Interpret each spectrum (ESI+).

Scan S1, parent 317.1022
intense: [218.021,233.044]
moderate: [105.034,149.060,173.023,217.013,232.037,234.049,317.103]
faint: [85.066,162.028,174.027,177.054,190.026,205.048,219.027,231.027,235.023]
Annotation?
[M+H]+ of C17H16O6; a weak lead is Byakangelicol, COc1c2ccoc2c(OCC2OC2(C)C)c2oc(=O)ccc12 or something close to it. Retention time: 5.7 min.
Chance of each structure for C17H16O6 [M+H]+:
  Byakangelicol, COc1c2ccoc2c(OCC2OC2(C)C)c2oc(=O)ccc12: 0.14
  Isobyakangelicol, COc1c2ccoc2c(OCC(=O)C(C)C)c2oc(=O)ccc12: 0.10
  Apaensin, C=C(C)C(O)COc1c2ccoc2c(OC)c2oc(=O)ccc12: 0.05
  not listed: 0.71
Fragment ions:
  317.103 C17H17O6+ precursor
  233.044 C12H9O5+
  218.021 C11H6O5+•
  149.060 C9H9O2+
  105.034 C7H5O+

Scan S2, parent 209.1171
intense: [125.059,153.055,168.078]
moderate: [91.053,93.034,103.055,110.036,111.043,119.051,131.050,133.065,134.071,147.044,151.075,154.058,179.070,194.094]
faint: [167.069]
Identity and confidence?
The ion is C12H17O3+. Class: Phenol ethers. Retention time: 5.8 min.
Fragment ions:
  194.094 C11H14O3+•
  179.070 C10H11O3+
  168.078 C9H12O3+•
  153.055 C8H9O3+
  151.075 C9H11O2+
  147.044 C9H7O2+
  133.065 C9H9O+
  131.050 C9H7O+
  125.059 C7H9O2+
  110.036 C6H6O2+•
  103.055 C8H7+
  93.034 C6H5O+

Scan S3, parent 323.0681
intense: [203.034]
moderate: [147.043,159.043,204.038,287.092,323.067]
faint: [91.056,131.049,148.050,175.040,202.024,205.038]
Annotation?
Tentatively CC(C)(Cl)C(O)COc1c2ccoc2cc2oc(=O)ccc12 (C16H15ClO5, [M+H]+). Class: Coumarins and derivatives. Retention time: 5.9 min.
Chance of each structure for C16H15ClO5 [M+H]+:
  CC(C)(Cl)C(O)COc1c2ccoc2cc2oc(=O)ccc12: 0.56
  CC(C)(Cl)C(O)COc1coc2cc3oc(=O)ccc3cc12 (in silico): 0.03
  not listed: 0.41
Fragment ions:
  323.067 C16H16ClO5+ precursor
  287.092 C16H15O5+
  203.034 C11H7O4+
  147.043 C9H7O2+

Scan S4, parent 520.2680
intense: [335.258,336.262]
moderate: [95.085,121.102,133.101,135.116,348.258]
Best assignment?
Probably LPS 18:3, C24H42NO9P, as [M+H]+. Retention time: 6.3 min.
Fragment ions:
  335.258 C21H35O3+
  135.116 C10H15+
  133.101 C10H13+
  95.085 C7H11+

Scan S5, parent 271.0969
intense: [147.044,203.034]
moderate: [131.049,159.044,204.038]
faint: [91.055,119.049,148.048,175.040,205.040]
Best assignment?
Tentatively Imperatorin, CC(C)=CCOc1c2occc2cc2ccc(=O)oc12 (C16H14O4, [M+H]+). Class: Coumarins and derivatives. Retention time: 6.7 min.
Chance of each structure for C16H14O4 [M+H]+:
  Imperatorin, CC(C)=CCOc1c2occc2cc2ccc(=O)oc12: 0.61
  isoimperatorin, CC(C)=CCOc1c2ccoc2cc2oc(=O)ccc12: 0.09
  9-(2-methylbut-3-en-2-yloxy)furo[3,2-g]chromen-7-one, C=CC(C)(C)Oc1c2occc2cc2ccc(=O)oc12: 0.09
  not listed: 0.21
Fragment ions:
  203.034 C11H7O4+
  159.044 C10H7O2+
  147.044 C9H7O2+
  131.049 C9H7O+

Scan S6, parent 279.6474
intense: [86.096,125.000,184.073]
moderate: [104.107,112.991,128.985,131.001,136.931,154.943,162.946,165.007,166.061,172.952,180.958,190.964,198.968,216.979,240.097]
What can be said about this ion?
Unknown. Retention time: 6.7 min.

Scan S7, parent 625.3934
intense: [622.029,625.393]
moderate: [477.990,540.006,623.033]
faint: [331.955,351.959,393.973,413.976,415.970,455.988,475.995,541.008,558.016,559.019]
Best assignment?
Tentative composition C34H57O10+. The call may need more than this one scan. Much of the strong signal is not assigned to this ion. Retention time: 7.2 min.

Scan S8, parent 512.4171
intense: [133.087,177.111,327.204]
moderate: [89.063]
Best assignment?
The ion is C26H58NO8+. A better scan would help confirm this. Retention time: 7.8 min.

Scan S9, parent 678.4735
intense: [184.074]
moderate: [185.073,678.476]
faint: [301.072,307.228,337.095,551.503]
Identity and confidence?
C35H69NO9P+; most likely C35H68NO9P as [M+H]+. No structure assigned. Retention time: 8.5 min.
Fragment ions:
  678.476 C35H69NO9P+ precursor
  184.074 C5H15NO4P+

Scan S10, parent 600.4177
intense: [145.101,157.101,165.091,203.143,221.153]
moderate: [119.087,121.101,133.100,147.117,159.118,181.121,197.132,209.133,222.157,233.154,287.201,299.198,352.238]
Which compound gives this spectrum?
Small ions: 157.101 C12H13+, 147.117 C11H15+, 145.101 C11H13+, 133.100 C10H13+, 121.101 C9H13+. Retention time: 8.6 min.

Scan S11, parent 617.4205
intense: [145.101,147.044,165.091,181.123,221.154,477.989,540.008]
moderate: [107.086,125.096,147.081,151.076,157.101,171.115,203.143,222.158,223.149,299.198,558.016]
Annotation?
C40H57O5+; most likely C40H56O5 as [M+H]+. No structure assigned. Class: Prenol lipids. Retention time: 8.6 min.
Fragment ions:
  221.154 C14H21O2+
  203.143 C14H19O+
  181.123 C11H17O2+
  165.091 C10H13O2+
  157.101 C12H13+
  147.081 C10H11O+
  147.044 C9H7O2+
  145.101 C11H13+
  125.096 C8H13O+
  107.086 C8H11+

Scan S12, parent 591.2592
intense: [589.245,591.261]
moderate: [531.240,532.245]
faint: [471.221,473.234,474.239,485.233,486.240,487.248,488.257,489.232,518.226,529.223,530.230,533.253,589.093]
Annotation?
Tentative formulas, best first: C34H39O9+ (score 0.68, explains 88%). Assuming C34H39O9+: main product ions: 533.253 C32H37O7+, 531.240 C32H35O7+, 529.223 C32H33O7+, 487.248 C31H35O5+. Retention time: 8.8 min.

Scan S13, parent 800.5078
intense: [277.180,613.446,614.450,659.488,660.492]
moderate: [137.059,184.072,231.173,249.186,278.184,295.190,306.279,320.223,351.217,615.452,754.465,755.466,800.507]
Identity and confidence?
Neutral losses: C2H6O to 754.465, C2H8NO4P to 659.488. Retention time: 8.9 min.

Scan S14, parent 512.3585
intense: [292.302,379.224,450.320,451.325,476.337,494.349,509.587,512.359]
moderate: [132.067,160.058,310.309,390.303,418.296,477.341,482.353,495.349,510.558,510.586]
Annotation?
The ion is C28H50NO7+. Retention time: 9.1 min.

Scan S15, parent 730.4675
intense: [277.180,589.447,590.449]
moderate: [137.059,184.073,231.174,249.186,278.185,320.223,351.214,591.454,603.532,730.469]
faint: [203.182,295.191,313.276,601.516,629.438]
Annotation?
Tentative composition C38H69NO10P+. Class: Glycerophospholipids. Retention time: 9.1 min.
Fragment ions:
  730.469 C38H69NO10P+ precursor
  589.447 C36H61O6+
  320.223 C19H30NO3+
  277.180 C17H25O3+
  249.186 C16H25O2+
  231.174 C16H23O+
  184.073 C5H15NO4P+
  137.059 C8H9O2+

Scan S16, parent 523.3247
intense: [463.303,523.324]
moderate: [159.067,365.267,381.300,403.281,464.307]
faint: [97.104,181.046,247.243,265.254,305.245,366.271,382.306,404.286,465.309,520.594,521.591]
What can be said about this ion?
[M+Na]+ of C27H48O8; a weak lead is 2,3-diacetyloxypropyl 12-acetyloxyoctadecanoate, CCCCCCC(CCCCCCCCCCC(=O)OCC(COC(C)=O)OC(C)=O)OC(C)=O or something close to it. Retention time: 9.2 min.
Chance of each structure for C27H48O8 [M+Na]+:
  2,3-diacetyloxypropyl 12-acetyloxyoctadecanoate, CCCCCCC(CCCCCCCCCCC(=O)OCC(COC(C)=O)OC(C)=O)OC(C)=O: 0.37
  1,3-diacetyloxypropan-2-yl 12-acetyloxyoctadecanoate, CCCCCCC(CCCCCCCCCCC(=O)OC(COC(C)=O)COC(C)=O)OC(C)=O: 0.07
  CCCCCCCC(CCCCCCCCCC(=O)OCC(COC(C)=O)OC(C)=O)OC(C)=O: 0.06
  2,3-diacetyloxypropyl 3-acetyloxyoctadecanoate, CCCCCCCCCCCCCCCC(CC(=O)OCC(COC(C)=O)OC(C)=O)OC(C)=O: 0.03
  not listed: 0.47
Fragment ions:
  523.324 C27H48NaO8+ precursor
  463.303 C25H44NaO6+
  403.281 C23H40NaO4+
  381.300 C23H41O4+

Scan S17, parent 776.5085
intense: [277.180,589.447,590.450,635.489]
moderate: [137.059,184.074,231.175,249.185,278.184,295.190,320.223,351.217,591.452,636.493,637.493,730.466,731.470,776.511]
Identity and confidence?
Tentative composition C40H75NO11P+. Retention time: 9.2 min.
Fragment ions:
  776.511 C40H75NO11P+ precursor
  730.466 C38H69NO10P+
  635.489 C38H67O7+
  589.447 C36H61O6+
  351.217 C20H31O5+
  320.223 C19H30NO3+
  295.190 C17H27O4+
  277.180 C17H25O3+
  249.185 C16H25O2+
  231.175 C16H23O+
  184.074 C5H15NO4P+

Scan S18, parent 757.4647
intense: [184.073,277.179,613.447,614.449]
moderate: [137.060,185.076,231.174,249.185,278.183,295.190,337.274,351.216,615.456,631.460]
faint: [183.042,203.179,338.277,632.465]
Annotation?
Tentative formulas, best first: C42H65N2O10+ (score 0.10, explains 92%). Retention time: 9.3 min.

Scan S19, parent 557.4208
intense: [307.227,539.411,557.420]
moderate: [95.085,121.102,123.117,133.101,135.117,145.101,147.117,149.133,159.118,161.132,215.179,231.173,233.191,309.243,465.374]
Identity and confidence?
Tentative composition C35H57O5+. Retention time: 9.4 min.
Fragment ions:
  557.420 C35H57O5+ precursor
  539.411 C35H55O4+
  465.374 C32H49O2+
  309.243 C19H33O3+
  307.227 C19H31O3+
  233.191 C16H25O+
  231.173 C16H23O+
  215.179 C16H23+
  161.132 C12H17+
  159.118 C12H15+
  149.133 C11H17+
  147.117 C11H15+
  145.101 C11H13+
  135.117 C10H15+
  133.101 C10H13+
  123.117 C9H15+
  121.102 C9H13+
  95.085 C7H11+

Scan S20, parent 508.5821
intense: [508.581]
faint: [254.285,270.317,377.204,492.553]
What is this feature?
The ion is C35H74N+. Retention time: 9.6 min.

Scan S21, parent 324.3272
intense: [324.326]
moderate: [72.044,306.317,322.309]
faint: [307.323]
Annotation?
C21H42NO+; most likely C21H41NO as [M+H]+. No structure assigned. Retention time: 9.6 min.
Fragment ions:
  324.326 C21H42NO+ precursor
  306.317 C21H40N+
  72.044 C3H6NO+

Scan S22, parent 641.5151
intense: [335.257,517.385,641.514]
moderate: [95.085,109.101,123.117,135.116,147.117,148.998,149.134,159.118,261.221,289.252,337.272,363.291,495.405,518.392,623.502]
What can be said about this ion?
The ion is C41H69O5+. Class: Glycerolipids. Retention time: 10.1 min.
Fragment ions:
  641.514 C41H69O5+ precursor
  623.502 C41H67O4+
  495.405 C30H55O5+
  363.291 C23H39O3+
  337.272 C21H37O3+
  335.257 C21H35O3+
  289.252 C20H33O+
  261.221 C18H29O+
  159.118 C12H15+
  147.117 C11H15+
  135.116 C10H15+
  123.117 C9H15+
  109.101 C8H13+
  95.085 C7H11+

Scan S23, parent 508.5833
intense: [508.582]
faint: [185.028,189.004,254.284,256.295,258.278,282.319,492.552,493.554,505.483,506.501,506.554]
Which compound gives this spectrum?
Tentative composition C35H74N+. A better scan would help confirm this. Retention time: 10.1 min.

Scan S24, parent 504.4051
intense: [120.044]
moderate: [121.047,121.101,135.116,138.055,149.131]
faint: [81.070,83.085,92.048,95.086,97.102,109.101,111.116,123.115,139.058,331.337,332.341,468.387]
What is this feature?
Tentative composition C31H54NO4+. Retention time: 10.2 min.
Fragment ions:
  331.337 C24H43+
  138.055 C7H8NO2+
  135.116 C10H15+
  121.101 C9H13+
  120.044 C7H6NO+

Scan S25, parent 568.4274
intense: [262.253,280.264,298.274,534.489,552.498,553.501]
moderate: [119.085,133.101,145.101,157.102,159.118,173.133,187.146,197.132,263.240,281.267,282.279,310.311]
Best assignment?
Small ions: 173.133 C13H17+, 145.101 C11H13+, 133.101 C10H13+, 119.085 C9H11+. Retention time: 10.3 min.

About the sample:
Source given for the study: food metagenome
Acquired on: maXis
Preparation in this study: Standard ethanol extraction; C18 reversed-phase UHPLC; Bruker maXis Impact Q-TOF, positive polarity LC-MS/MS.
Sample metadata: method: C18 RP-UHPLC, positive mode LC-MS/MS, Bruker maXis Impact; extract: ethanol; material: curly parsley
Project: GFOP - Food - Plate2 fruit vegetable
Tags: Global FoodOmics, GFOP, Food, fruit, vegetable, microbiome
Repository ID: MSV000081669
